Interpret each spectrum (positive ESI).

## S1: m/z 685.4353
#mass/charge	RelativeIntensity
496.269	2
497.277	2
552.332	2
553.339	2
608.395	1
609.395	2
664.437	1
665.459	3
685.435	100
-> Best ion formula, uncertain: C42H63NaO4P+. Likely class: Organic phosphoric acids and derivatives. Another ion of the same compound would help confirm this. Estimated probability 0.84. Retention 11.8 min.

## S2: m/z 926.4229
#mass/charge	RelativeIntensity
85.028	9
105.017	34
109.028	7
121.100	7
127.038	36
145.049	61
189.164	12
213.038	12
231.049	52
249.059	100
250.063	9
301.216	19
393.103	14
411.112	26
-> Best ion formula, uncertain: C41H68NO22+. Another ion of the same compound would help confirm this. Estimated probability 0.61. Retention 4.9 min.
Annotated peaks: m/z 301.216 C20H29O2+; m/z 249.059 C9H13O8+; m/z 231.049 C9H11O7+; m/z 213.038 C9H9O6+; m/z 189.164 C14H21+; m/z 145.049 C6H9O4+; m/z 127.038 C6H7O3+; m/z 121.100 C9H13+; m/z 109.028 C6H5O2+; m/z 105.017 C3H5O4+; m/z 85.028 C4H5O2+

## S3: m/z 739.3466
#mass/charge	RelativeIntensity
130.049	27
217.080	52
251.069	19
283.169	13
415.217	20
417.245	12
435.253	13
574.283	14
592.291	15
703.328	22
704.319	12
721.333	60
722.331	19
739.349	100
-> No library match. Ranked ion formulas (unconfirmed): C42H51ClF3N2O4+ (95% of fragment height); C41H51F3N2O5P+ (95% of fragment height). Precursor loses H2O to 721.333. Small ions: 130.049 C5H8NO3+. Retention 4.4 min.

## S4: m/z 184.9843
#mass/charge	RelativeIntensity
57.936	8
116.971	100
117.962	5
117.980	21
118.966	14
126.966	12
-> Likely inorganic or metal-containing ion. Estimated probability 0.80. Retention 11.7 min.

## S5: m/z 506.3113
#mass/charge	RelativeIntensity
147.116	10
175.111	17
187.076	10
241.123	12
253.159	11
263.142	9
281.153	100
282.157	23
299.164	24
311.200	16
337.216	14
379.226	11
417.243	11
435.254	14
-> C28H44NO7+; most likely C28H40O7 as [M+NH4]+. No structure assigned. Retention 4.7 min.

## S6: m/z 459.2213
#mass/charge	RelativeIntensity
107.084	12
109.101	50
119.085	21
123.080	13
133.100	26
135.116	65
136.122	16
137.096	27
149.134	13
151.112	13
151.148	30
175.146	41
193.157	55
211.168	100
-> [M+H]+ of C22H34O10; a weak lead is CC1=CC(=O)CC(C)(C)C1CCC(C)OC1OC(COC(=O)CC(=O)O)C(O)C(O)C1O or something close to it. Estimated probability 0.67. Retention 4.4 min.
Structure candidates for C22H34O10 [M+H]+, most likely first: CC1=CC(=O)CC(C)(C)C1CCC(C)OC1OC(COC(=O)CC(=O)O)C(O)C(O)C1O: 67%; something else: 33%
Annotated peaks: m/z 211.168 C13H23O2+; m/z 193.157 C13H21O+; m/z 175.146 C13H19+; m/z 151.148 C11H19+; m/z 151.112 C10H15O+; m/z 137.096 C9H13O+; m/z 135.116 C10H15+; m/z 133.100 C10H13+; m/z 123.080 C8H11O+; m/z 119.085 C9H11+; m/z 109.101 C8H13+; m/z 107.084 C8H11+

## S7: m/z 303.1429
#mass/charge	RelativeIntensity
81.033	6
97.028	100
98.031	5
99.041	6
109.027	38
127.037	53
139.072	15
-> Best ion formula, uncertain: C14H23O7+. Estimated probability 0.77. Retention 7.8 min.
Annotated peaks: m/z 127.037 C6H7O3+; m/z 109.027 C6H5O2+; m/z 97.028 C5H5O2+; m/z 81.033 C5H5O+

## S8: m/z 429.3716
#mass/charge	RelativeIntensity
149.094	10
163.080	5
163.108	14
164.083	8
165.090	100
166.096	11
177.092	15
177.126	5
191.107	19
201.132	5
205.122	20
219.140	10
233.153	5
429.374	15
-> Composition C29H49O2+; not identified further. This scan alone may not settle the call. Estimated probability 0.96. Retention 9.9 min.
Annotated peaks: m/z 429.374 C29H49O2+ precursor; m/z 233.153 C15H21O2+; m/z 205.122 C13H17O2+; m/z 177.126 C12H17O+; m/z 165.090 C10H13O2+

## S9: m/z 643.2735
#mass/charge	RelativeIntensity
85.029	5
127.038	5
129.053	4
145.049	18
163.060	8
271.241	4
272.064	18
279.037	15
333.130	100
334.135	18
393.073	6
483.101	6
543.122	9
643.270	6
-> C32H44NaO12+; most likely C16H22O6 as [2M+Na]+. No structure assigned. Another ion of the same compound would help confirm this. Estimated probability 0.88. Retention 4.9 min.
Annotated peaks: m/z 643.270 C32H44NaO12+ precursor; m/z 272.064 C13H13NaO5+•; m/z 271.241 C20H31+; m/z 163.060 C6H11O5+; m/z 145.049 C6H9O4+; m/z 129.053 C6H9O3+; m/z 127.038 C6H7O3+; m/z 85.029 C4H5O2+

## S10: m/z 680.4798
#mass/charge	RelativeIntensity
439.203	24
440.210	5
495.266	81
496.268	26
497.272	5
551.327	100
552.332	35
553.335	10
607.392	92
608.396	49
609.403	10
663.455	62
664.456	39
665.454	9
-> [M+NH4]+ of C42H63O4P, probably Tris(2,4-di-tert-butylphenyl)phosphate, CC(C)(C)c1ccc(OP(=O)(Oc2ccc(C(C)(C)C)cc2C(C)(C)C)Oc2ccc(C(C)(C)C)cc2C(C)(C)C)c(C(C)(C)C)c1. Likely class: Organic phosphoric acids and derivatives. Estimated probability 0.80. Retention 11.8 min.
Structure candidates for C42H63O4P [M+NH4]+, most likely first: Tris(2,4-di-tert-butylphenyl)phosphate, CC(C)(C)c1ccc(OP(=O)(Oc2ccc(C(C)(C)C)cc2C(C)(C)C)Oc2ccc(C(C)(C)C)cc2C(C)(C)C)c(C(C)(C)C)c1: 80%; something else: 20%
Annotated peaks: m/z 664.456 C42H65O4P+•; m/z 609.403 C38H58O4P+ (C4H9N lost); m/z 608.396 C38H57O4P+•; m/z 551.327 C34H48O4P+; m/z 495.266 C30H40O4P+; m/z 439.203 C26H32O4P+

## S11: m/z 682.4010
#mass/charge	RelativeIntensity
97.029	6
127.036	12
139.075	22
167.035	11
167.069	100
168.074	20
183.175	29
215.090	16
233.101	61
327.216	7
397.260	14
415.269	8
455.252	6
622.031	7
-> Best ion formula, uncertain: C32H60NO14+. Estimated probability 0.66. Retention 7.4 min.
Annotated peaks: m/z 415.269 C22H39O7+; m/z 327.216 C18H31O5+; m/z 233.101 C10H17O6+; m/z 215.090 C10H15O5+; m/z 167.069 C9H11O3+; m/z 139.075 C8H11O2+; m/z 97.029 C5H5O2+

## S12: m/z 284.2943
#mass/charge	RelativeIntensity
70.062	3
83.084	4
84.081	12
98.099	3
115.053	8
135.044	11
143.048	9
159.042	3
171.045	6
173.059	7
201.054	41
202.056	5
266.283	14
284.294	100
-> C18H38NO+; most likely C18H37NO as [M+H]+. No structure assigned. Retention 9.8 min.

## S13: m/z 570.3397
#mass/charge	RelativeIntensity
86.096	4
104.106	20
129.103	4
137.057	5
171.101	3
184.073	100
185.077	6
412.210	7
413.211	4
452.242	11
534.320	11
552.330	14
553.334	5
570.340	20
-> Tentatively the lipid LPC 18:1;O3 (C26H52NO10P, [M+H]+). Estimated probability 0.91. Retention 4.6 min.
Annotated peaks: m/z 570.340 C26H53NO10P+ precursor; m/z 552.330 C26H51NO9P+ (H2O lost); m/z 534.320 C26H49NO8P+ (2 H2O lost); m/z 412.210 C17H35NO8P+; m/z 184.073 C5H15NO4P+; m/z 104.106 C5H14NO+; m/z 86.096 C5H12N+

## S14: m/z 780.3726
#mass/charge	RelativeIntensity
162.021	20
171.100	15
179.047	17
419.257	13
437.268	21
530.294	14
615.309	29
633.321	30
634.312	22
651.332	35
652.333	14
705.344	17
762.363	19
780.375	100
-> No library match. Formula: undetermined. Precursor loses H2O to 762.363, C5H7NO3 to 651.332, C6H10O4 to 634.312. Retention 4.6 min.

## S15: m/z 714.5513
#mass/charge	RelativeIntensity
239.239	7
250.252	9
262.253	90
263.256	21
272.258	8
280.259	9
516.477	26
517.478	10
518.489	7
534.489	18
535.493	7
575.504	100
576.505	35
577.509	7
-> Tentatively the lipid HexCer 34:2;O3 (C40H75NO9, [M+H]+). Estimated probability 0.53. Retention 9.9 min.
Annotated peaks: m/z 575.504 C37H67O4+; m/z 534.489 C34H64NO3+; m/z 518.489 C34H64NO2+; m/z 516.477 C34H62NO2+; m/z 272.258 C16H34NO2+; m/z 262.253 C18H32N+; m/z 250.252 C17H32N+

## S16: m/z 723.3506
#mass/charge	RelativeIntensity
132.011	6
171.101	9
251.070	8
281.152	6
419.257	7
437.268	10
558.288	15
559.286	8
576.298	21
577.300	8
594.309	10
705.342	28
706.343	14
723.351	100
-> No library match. Formula: undetermined. Precursor loses C5H7NO3 to 594.309. Retention 4.6 min.

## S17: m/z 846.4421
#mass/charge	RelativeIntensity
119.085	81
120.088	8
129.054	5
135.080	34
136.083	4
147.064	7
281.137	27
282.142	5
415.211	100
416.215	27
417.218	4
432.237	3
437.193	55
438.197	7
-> Best ion formula, uncertain: C48H64NO12+. Another ion of the same compound would help confirm this. Estimated probability 0.67. Retention 6.3 min.
Annotated peaks: m/z 437.193 C26H29O6+; m/z 415.211 C24H31O6+; m/z 281.137 C15H21O5+; m/z 147.064 C6H11O4+; m/z 135.080 C9H11O+; m/z 129.054 C6H9O3+; m/z 119.085 C9H11+

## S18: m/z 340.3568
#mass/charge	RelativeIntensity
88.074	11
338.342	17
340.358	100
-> C22H46NO+; most likely C22H45NO as [M+H]+. No structure assigned. Retention 10.0 min.

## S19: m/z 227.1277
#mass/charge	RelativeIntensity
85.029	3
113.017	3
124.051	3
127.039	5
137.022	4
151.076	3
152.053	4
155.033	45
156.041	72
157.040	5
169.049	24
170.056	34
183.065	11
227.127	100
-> [M+H]+ of C12H18O4, probably Allixin, CCCCCc1oc(C)c(OC)c(=O)c1O. Estimated probability 0.72. Retention 5.9 min.
Structure candidates for C12H18O4 [M+H]+, most likely first: Allixin, CCCCCc1oc(C)c(OC)c(=O)c1O: 72%; 3-butyl-4,5-dimethoxybenzene-1,2-diol, CCCCc1c(O)c(O)cc(OC)c1OC: 3%; something else: 25%
Annotated peaks: m/z 227.127 C12H19O4+ precursor; m/z 183.065 C9H11O4+ (C3H8 lost); m/z 170.056 C8H10O4+•; m/z 169.049 C8H9O4+ (piece *Cc1oc(C)c(OC)c(=O)c1O); m/z 156.041 C7H8O4+•; m/z 155.033 C7H7O4+ (piece *c1oc(C)c(OC)c(=O)c1O); m/z 127.039 C6H7O3+

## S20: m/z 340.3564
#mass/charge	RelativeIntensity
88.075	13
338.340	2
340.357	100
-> C22H46NO+; most likely C22H45NO as [M+H]+. No structure assigned. Estimated probability 0.93. Retention 10.0 min.
Structure candidates for C22H45NO [M+H]+, most likely first: 4-octadecylmorpholine, CCCCCCCCCCCCCCCCCCN1CCOCC1: 15%; N-octadecylbutanamide, CCCCCCCCCCCCCCCCCCNC(=O)CCC: 4%; something else: 81%
Annotated peaks: m/z 340.357 C22H46NO+ precursor; m/z 88.075 C4H10NO+

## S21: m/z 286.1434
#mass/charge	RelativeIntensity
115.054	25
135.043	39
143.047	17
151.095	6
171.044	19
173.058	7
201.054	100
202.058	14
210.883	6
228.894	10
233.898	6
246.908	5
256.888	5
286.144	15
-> Composition C17H20NO3+; not identified further. Likely class: Benzodioxoles. This scan alone may not settle the call. Estimated probability 0.97. Retention 11.2 min.
Annotated peaks: m/z 286.144 C17H20NO3+ precursor; m/z 201.054 C12H9O3+ (C5H11N lost); m/z 173.058 C11H9O2+; m/z 171.044 C11H7O2+; m/z 135.043 C8H7O2+; m/z 115.054 C9H7+

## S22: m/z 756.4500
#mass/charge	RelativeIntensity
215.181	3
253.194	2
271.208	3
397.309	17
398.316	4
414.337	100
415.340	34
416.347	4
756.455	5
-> C39H66NO13+; most likely C39H65NO13 as [M+H]+. No structure assigned. Likely class: Steroids and steroid derivatives. Estimated probability 0.84. Retention 4.4 min.
Annotated peaks: m/z 756.455 C39H66NO13+ precursor; m/z 414.337 C27H44NO2+; m/z 397.309 C27H41O2+

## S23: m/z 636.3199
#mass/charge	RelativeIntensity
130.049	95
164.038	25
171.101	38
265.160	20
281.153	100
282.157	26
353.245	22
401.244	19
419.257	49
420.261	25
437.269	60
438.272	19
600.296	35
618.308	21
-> C33H50NO9S+; most likely C33H49NO9S as [M+H]+. No structure assigned. Likely class: Steroids and steroid derivatives. Estimated probability 0.74. Retention 5.1 min.
Annotated peaks: m/z 618.308 C33H48NO8S+ (H2O lost); m/z 600.296 C33H46NO7S+ (2 H2O lost); m/z 353.245 C24H33O2+; m/z 281.153 C19H21O2+; m/z 265.160 C16H25OS+; m/z 171.101 C9H15O3+; m/z 130.049 C5H8NO3+

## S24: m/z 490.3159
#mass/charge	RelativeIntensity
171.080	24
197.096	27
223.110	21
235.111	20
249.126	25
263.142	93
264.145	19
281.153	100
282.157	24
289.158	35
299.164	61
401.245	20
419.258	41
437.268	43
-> C28H44NO6+; most likely C28H40O6 as [M+NH4]+. No structure assigned. Likely class: Steroids and steroid derivatives. Estimated probability 1.00. Retention 5.8 min.
Structure candidates for C28H40O6 [M+NH4]+, most likely first: CC1CC(C(C)C2(O)CCC3C4C5OC5C5(O)CC=CC(=O)C5(C)C4CCC32C)OC(=O)C1C: 21%; Vamonolide, CC1CC(C(C)C2CCC3(O)C4C5OC5C5(O)CC=CC(=O)C5(C)C4CCC23C)OC(=O)C1C: 7%; CC(C1CC(C)(O)C(C)C(=O)O1)C1CCC2C3C4OC4C4(O)CC=CC(=O)C4(C)C3CCC12C: 3%; something else: 69%
Annotated peaks: m/z 437.268 C28H37O4+ (2 H2O + NH3 lost); m/z 419.258 C28H35O3+ (H9NO3 lost); m/z 401.245 C28H33O2+ (H11NO4 lost); m/z 299.164 C19H23O3+; m/z 263.142 C19H19O+; m/z 249.126 C18H17O+; m/z 235.111 C17H15O+; m/z 223.110 C16H15O+; m/z 197.096 C14H13O+; m/z 171.080 C12H11O+

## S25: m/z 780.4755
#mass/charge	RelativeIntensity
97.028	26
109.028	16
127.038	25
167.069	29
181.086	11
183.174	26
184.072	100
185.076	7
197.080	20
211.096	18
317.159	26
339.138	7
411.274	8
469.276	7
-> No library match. Formula: undetermined. Small ions: 109.028 C6H5O2+, 97.028 C5H5O2+. Retention 8.9 min.

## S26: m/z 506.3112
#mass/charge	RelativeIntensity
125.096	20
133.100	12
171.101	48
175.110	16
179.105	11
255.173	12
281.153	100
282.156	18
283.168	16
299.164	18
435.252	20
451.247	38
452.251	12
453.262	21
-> C28H44NO7+; most likely C28H40O7 as [M+NH4]+. No structure assigned. Likely class: Steroids and steroid derivatives. Estimated probability 0.99. Retention 5.2 min.
Annotated peaks: m/z 453.262 C28H37O5+ (2 H2O + NH3 lost); m/z 435.252 C28H35O4+ (H9NO3 lost); m/z 299.164 C19H23O3+; m/z 283.168 C19H23O2+; m/z 255.173 C18H23O+; m/z 179.105 C11H15O2+; m/z 175.110 C12H15O+; m/z 171.101 C9H15O3+; m/z 133.100 C10H13+; m/z 125.096 C8H13O+

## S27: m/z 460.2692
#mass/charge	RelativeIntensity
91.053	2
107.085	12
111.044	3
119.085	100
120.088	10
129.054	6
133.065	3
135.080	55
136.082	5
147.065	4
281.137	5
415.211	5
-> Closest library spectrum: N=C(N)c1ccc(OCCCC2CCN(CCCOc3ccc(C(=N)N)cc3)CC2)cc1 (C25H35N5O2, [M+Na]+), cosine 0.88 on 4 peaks; too weak to name it. Formula: undetermined. Small ions: 119.085 C9H11+, 107.085 C8H11+. Retention 6.3 min.

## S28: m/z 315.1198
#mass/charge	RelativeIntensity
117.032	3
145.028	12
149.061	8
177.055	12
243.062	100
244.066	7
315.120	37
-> Best ion formula, uncertain: C18H19O5+. This scan alone may not settle the call. Some main peaks are unassigned, so the spectrum may be mixed. Retention 4.6 min.

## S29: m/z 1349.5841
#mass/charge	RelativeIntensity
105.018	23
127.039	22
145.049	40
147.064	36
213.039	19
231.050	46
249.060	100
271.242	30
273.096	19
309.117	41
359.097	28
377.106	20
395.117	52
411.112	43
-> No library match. Formula: undetermined. Small ions: 105.018 C3H5O4+. Retention 4.8 min.

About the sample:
Source given for the study: food metagenome
Instrument: maXis
Food category: food_source_plant
Setting: solid material, frozen
Method: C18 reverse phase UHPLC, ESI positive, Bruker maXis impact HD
Extract: ethanol-water (19:1)
Material: Salsa_verde_or_salsa_green
Title: GFOP - Food - Beverage - Data set 1
